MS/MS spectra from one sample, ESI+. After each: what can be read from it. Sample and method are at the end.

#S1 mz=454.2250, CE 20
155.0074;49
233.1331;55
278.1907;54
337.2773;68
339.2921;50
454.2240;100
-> Best ion formula, uncertain: C26H32NO6+. A better scan would help confirm this. It comes off at 471 s.

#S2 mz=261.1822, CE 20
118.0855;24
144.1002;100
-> The ion is C12H25N2O4+. It comes off at 476 s.
Peaks: 118.0855 = C5H12NO2+ | 144.1002 = C7H14NO2+

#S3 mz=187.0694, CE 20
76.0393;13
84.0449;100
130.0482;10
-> The ion is C7H11N2O4+. Class: Carboxylic acids and derivatives. It comes off at 479 s.
Peaks: 76.0393 = C2H6NO2+ | 84.0449 = C4H6NO+ | 130.0482 = C5H8NO3+ loss of C2H3NO
Possible structures for C7H10N2O4 [M+H]+ (probability): NCC(=O)N1C(=O)CCC1C(=O)O (in silico), p=0.14 | Pyroglutamylglycine, O=C(O)CNC(=O)C1CCC(O)=N1, p=0.05 | something else, p=0.81

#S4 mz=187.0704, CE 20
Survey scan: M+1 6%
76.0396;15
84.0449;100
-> The ion is C7H11N2O4+. It comes off at 482 s.
Peaks: 76.0396 = C2H6NO2+ | 84.0449 = C4H6NO+
Possible structures (probability): NC(CCC(=O)O)C(=O)NCC(=O)O as [M+H-H2O]+, p=0.12 | Pyroglutamylglycine, O=C(O)CNC(=O)C1CCC(O)=N1 as [M+H]+, p=0.08 | something else, p=0.80

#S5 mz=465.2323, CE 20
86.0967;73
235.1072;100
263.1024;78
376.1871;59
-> Ion C22H33N4O7+, likely [M+H]+ of C22H32N4O7; structure open. It comes off at 485 s.
Peaks: 86.0967 = C5H12N+ | 235.1072 = C12H15N2O3+ | 263.1024 = C13H15N2O4+ | 376.1871 = C19H26N3O5+ loss of C3H7NO2
Possible structures for C22H32N4O7 [M+H]+ (probability): CCC(C)C(NC(=O)C(Cc1ccccc1)NC(=O)C(N)CC(=O)O)C(=O)NC(C)C(=O)O (in silico), p=0.09 | CC(C)CC(NC(=O)C(Cc1ccccc1)NC(=O)C(N)CC(=O)O)C(=O)NC(C)C(=O)O (in silico), p=0.03 | something else, p=0.88

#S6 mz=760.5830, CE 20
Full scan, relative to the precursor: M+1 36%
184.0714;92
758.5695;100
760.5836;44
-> The ion is C42H83NO8P+. It comes off at 489 s.

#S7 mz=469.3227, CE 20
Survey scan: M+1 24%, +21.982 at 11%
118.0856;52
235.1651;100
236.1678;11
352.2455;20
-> Best ion formula, uncertain: C20H45N4O8+. It comes off at 490 s.
Peaks: 118.0856 = C5H12NO2+ | 235.1651 = C10H23N2O4+ | 352.2455 = C15H34N3O6+

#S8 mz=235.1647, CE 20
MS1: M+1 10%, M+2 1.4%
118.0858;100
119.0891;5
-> The ion is C10H23N2O4+. Class: Carboxylic acids and derivatives. It comes off at 493 s.
Peaks: 118.0858 = C5H12NO2+

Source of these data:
Source: Homo sapiens
Acquired on: Bruker Impact II QqTOF
Clinical group: compensated NAFLD-related cirrhosis
Material: serum
Method: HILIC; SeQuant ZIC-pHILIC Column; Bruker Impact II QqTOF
Run details: chromatography: HILIC; SeQuant ZIC-pHILIC Column
Data set: Cirrhosis-related metabolomics study
Accession: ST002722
